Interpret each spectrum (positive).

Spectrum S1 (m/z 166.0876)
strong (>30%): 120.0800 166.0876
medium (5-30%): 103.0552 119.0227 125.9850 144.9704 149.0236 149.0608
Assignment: Precursor loses NH3 to 149.0608. Small ions: 103.0552 C8H7+. No formula scored well. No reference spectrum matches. RT = 50 s

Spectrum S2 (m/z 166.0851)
strong (>30%): 120.0799 [C8H10N+ loss of CH2O2] 166.0860 [C9H12NO2+ precursor]
medium (5-30%): 121.0829 161.9996
weak (<5%): 125.0681 148.9801 149.0599 [C9H9O2+ loss of NH3]
Assignment: Ion formula probably C9H12NO2+. A better scan would help confirm this. RT = 54 s.
Candidates, with the chance of each: Cinnamic acid, O=C(O)C=Cc1ccccc1 as [M+NH4]+ 0.23 | Phenylalanine, NC(Cc1ccccc1)C(=O)O as [M+H]+ 0.03 | not listed 0.74

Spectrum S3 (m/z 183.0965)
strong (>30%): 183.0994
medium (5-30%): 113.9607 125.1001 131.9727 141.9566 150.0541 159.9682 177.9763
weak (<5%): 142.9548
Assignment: Reads as inorganic or metal-containing ion. RT = 103 s

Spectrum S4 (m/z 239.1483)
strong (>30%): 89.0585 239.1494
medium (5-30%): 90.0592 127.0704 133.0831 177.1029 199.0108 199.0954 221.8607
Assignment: Tentatively pentaethylene glycol, OCCOCCOCCOCCOCCO (C10H22O6, [M+H]+). RT = 125 s

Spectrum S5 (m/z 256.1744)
strong (>30%): 239.1486 [C10H23O6+ loss of NH3]
medium (5-30%): 133.0835 153.1237 177.1119 [C8H17O4+ (*CCOCCOCCOCCO)] 197.0711 197.1284 197.1905 240.1484 241.1552 245.0012
Assignment: [M+NH4]+ of C10H22O6, probably pentaethylene glycol, OCCOCCOCCOCCOCCO. A better scan would help confirm this. RT = 125 s.
Candidates for C10H22O6 [M+NH4]+, with the chance of each: pentaethylene glycol, OCCOCCOCCOCCOCCO 0.82 | not listed 0.18

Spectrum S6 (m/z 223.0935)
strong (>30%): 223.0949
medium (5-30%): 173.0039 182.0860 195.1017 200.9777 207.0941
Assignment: Ion formula probably C10H16NaO4+. A better scan would help confirm this. RT = 132 s

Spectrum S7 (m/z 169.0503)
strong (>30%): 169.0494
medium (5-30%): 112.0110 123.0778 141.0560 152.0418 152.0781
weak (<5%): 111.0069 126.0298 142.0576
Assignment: The ion is C8H9O4+. A better scan would help confirm this. RT = 137 s

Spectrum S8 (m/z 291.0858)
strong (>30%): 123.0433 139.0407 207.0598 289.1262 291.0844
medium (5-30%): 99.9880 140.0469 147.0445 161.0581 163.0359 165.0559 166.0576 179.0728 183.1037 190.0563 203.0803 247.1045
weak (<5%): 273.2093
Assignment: The ion is C15H15O6+. A better scan would help confirm this. Much of the strong signal is not assigned to this ion. RT = 138 s

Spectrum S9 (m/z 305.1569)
strong (>30%): 305.1566 [C12H26NaO7+ precursor]
medium (5-30%): 137.0576
weak (<5%): 123.0494 138.0647 170.0732 170.9633 199.1678 227.1012 241.0868 253.1468 262.0130 267.0359 273.1104 274.1180 287.1115 287.1471 [C12H24NaO6+ loss of H2O] 302.2019 303.1920
Assignment: Tentatively Hexaethylene glycol, OCCOCCOCCOCCOCCOCCO or a related isomer (C12H26O7, [M+Na]+). Another ion of the same compound would help confirm this. RT = 140 s

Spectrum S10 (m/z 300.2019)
strong (>30%): 283.1749 [C12H27O7+ loss of NH3]
medium (5-30%): 89.0590 [C4H9O2+] 133.0840 284.1788 300.2023 [C12H30NO7+ precursor]
weak (<5%): 175.0984 235.0468 239.2363 277.9576 284.2058 285.1894
Assignment: Ion formula probably C12H30NO7+. Another ion of the same compound would help confirm this. RT = 140 s

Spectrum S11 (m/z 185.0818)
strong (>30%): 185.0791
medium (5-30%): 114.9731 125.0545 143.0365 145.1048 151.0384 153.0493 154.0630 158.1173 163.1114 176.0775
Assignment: The ion is C9H13O4+. A better scan would help confirm this. RT = 143 s

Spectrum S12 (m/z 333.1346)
strong (>30%): 137.0596 [C8H9O2+] 167.0708 [C9H11O3+]
medium (5-30%): 166.0570 167.0309 168.0819 173.1285 177.0509 179.0615 181.0644 [C13H9O+] 183.0720 209.0832 211.0839 216.0567 241.0851 [C15H13O3+ loss of C3H8O3] 288.0992 [C16H16O5+•] 290.2427 303.1067 331.2064
weak (<5%): 138.0761 271.0849 315.1205
Assignment: The ion is C18H21O6+. A better scan would help confirm this. RT = 147 s

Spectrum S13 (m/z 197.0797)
strong (>30%): 197.0811 [C10H13O4+ precursor]
medium (5-30%): 125.0577 126.0676 151.0383 [C8H7O3+ loss of C2H6O] 151.0700 154.1190 155.0704 [C8H11O3+ loss of C2H2O] 161.1056 179.0703 [C10H11O3+ loss of H2O] 181.1220
Assignment: C10H13O4+; most likely C10H12O4 as [M+H]+. No structure assigned. RT = 148 s.
Candidates for C10H12O4 [M+H]+, with the chance of each: Xanthoxylin, COc1cc(O)c(C(C)=O)c(OC)c1 0.21 | 3-acetyl-2-methyl-4,7a-dihydro-3aH-furo[2,3-b]pyran-5-one, CC(=O)C1=C(C)OC2OCC(=O)CC12 0.04 | not listed 0.75

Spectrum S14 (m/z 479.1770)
strong (>30%): 185.0813 [C9H13O4+] 197.0817 [C10H13O4+] 209.0838 227.0927 [C11H15O5+] 281.1003 [C14H17O6+] 299.1132 [C14H19O7+]
medium (5-30%): 87.0453 163.0371 165.0543 [C9H9O3+] 167.0669 178.0635 [C10H10O3+•] 182.0590 184.0722 [C9H12O4+•] 186.0816 194.0565 [C10H10O4+•] 199.0614 [C9H11O5+] 210.0894 221.0805 [C12H13O4+] 223.0935 228.0906 236.0631 239.0905 [C12H15O5+] 248.0647 251.0887 252.0895 253.1012 263.0972 264.1049 265.1008 266.0702 293.0939 311.1205 317.1151 443.1637 477.0913 477.2462
Assignment: [M+H]+ of C20H30O13; probably Kelampayoside A, COc1cc(OC2OC(COC3OCC(O)(CO)C3O)C(O)C(O)C2O)cc(OC)c1OC or a near isomer. Class: Organooxygen compounds. RT = 149 s.
Candidates for C20H30O13 [M+H]+, with the chance of each: Kelampayoside A, COc1cc(OC2OC(COC3OCC(O)(CO)C3O)C(O)C(O)C2O)cc(OC)c1OC 0.23 | COc1cc(OC2OC(COC3OCC(O)C(O)C3O)C(O)C(O)C2O)cc(OC)c1OC 0.03 | not listed 0.74

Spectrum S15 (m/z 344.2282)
strong (>30%): 327.2008 [C14H31O8+ loss of NH3]
medium (5-30%): 133.0820 177.1115 [C8H17O4+ (*CCOCCOCCOCCO)] 185.0836 221.1377 328.2035 344.2319
weak (<5%): 90.0626 181.0891 301.9540
Assignment: C14H30O8, seen as [M+NH4]+; assigned to heptaethylene glycol, OCCOCCOCCOCCOCCOCCOCCO. Class: Organooxygen compounds. A better scan would help confirm this. RT = 150 s.
Candidates for C14H30O8 [M+NH4]+, with the chance of each: heptaethylene glycol, OCCOCCOCCOCCOCCOCCOCCO 0.91 | not listed 0.09

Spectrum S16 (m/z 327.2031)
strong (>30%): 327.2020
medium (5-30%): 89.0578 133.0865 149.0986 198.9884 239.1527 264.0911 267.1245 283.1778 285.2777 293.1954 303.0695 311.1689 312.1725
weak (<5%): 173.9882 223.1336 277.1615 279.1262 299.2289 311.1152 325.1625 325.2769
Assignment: The ion is C14H31O8+. A better scan would help confirm this. RT = 150 s

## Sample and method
Sample origin: Homo sapiens
Acquired on: maXis
Study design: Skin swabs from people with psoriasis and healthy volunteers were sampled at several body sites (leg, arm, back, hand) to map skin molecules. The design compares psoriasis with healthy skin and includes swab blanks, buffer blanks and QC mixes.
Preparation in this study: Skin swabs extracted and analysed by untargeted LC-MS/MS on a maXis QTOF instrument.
Clinical group: healthy
Material: skin swab
Dataset: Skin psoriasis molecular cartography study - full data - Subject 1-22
